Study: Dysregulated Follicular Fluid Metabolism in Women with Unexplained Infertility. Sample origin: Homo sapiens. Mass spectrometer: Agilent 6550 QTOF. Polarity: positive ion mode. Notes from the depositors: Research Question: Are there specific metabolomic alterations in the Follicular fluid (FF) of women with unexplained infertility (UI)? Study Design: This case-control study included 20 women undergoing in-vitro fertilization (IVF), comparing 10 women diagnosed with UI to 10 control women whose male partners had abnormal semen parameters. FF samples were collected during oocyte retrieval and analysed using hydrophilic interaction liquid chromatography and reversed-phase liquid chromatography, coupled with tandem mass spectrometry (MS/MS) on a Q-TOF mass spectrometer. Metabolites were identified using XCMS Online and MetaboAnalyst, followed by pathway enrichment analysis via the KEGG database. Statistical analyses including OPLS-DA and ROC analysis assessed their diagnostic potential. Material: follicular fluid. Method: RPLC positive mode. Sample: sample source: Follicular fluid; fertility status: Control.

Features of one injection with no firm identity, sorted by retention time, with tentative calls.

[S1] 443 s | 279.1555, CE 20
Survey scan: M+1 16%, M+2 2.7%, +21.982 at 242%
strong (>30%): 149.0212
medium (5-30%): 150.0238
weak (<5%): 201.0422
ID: [M+H]+ of C16H22O4; a weak lead is Dibutyl phthalate, CCCCOC(=O)c1ccccc1C(=O)OCCCC or something close to it. Class: Benzene and substituted derivatives. Estimated probability 0.52.
Peak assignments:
149.0212 = C8H5O3+
Possible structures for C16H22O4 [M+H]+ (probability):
Dibutyl phthalate, CCCCOC(=O)c1ccccc1C(=O)OCCCC 0.52
Diisobutyl phthalate, CC(C)COC(=O)c1ccccc1C(=O)OCC(C)C 0.15
MEHP, CCCCC(CC)COC(=O)c1ccccc1C(=O)O 0.03
not listed 0.30

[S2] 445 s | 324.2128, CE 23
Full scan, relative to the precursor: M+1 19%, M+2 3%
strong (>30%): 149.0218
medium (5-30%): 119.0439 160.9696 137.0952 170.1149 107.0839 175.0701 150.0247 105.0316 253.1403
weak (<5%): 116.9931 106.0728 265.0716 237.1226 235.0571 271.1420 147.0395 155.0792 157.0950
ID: C18H30NO4+; most likely C18H26O4 as [M+NH4]+. No structure assigned. Class: Benzene and substituted derivatives. This scan alone may not settle the call. Estimated probability 0.90.
Peak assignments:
107.0839 = C8H11+
137.0952 = C9H13O+
149.0218 = C8H5O3+
253.1403 = C14H21O4+

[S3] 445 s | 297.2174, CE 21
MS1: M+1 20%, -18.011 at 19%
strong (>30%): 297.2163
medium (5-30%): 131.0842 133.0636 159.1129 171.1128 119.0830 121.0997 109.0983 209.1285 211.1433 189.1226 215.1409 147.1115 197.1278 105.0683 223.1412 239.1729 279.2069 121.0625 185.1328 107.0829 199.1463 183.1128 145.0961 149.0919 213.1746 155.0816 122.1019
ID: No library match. Ranked ion formulas (unconfirmed): C19H30NaO+, score 0.11. Neutral losses: H2O to 279.2069. By mass alone: 147.1115 C6H15N2O2+, 145.0961 C6H13N2O2+, 131.0842 C10H11+, 121.0997 C9H13+, 105.0683 C8H9+.

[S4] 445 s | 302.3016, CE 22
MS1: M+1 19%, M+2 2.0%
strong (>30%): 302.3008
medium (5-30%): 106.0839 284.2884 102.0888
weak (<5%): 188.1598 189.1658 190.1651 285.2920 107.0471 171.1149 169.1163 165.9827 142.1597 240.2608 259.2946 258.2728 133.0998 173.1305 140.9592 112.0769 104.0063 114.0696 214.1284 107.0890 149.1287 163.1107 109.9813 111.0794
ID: Composition C18H40NO2+; not identified further. This scan alone may not settle the call.

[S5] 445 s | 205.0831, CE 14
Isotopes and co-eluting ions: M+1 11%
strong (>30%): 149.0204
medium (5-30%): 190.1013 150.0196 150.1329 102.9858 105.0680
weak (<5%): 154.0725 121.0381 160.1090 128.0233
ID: Composition C12H13O3+; not identified further. May be an in-source fragment. Some main peaks are unassigned, so the spectrum may be mixed.

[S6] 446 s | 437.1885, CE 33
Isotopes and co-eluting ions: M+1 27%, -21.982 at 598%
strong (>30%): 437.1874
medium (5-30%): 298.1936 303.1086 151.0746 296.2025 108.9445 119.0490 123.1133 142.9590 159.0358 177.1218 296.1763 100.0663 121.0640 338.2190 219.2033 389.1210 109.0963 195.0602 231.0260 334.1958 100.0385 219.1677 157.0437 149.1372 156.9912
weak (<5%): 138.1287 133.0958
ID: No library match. Formula: undetermined. By mass alone: 133.0958 C5H13N2O2+, 121.0640 C8H9O+, 100.0385 C4H6NO2+.

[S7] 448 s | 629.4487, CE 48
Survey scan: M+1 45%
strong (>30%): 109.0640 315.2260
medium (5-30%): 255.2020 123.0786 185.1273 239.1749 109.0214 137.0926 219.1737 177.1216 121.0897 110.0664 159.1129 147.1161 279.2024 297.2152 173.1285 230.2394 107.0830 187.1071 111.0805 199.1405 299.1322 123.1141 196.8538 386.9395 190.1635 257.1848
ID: Composition C42H61O4+; not identified further. This scan alone may not settle the call. Some main peaks are unassigned, so the spectrum may be mixed.

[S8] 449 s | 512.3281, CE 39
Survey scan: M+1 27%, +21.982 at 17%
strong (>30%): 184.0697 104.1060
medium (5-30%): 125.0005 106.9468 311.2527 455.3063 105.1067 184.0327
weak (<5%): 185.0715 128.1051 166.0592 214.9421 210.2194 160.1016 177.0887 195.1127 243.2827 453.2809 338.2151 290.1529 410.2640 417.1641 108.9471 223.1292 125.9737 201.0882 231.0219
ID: Tentative composition C24H51NO8P+. This scan alone may not settle the call.
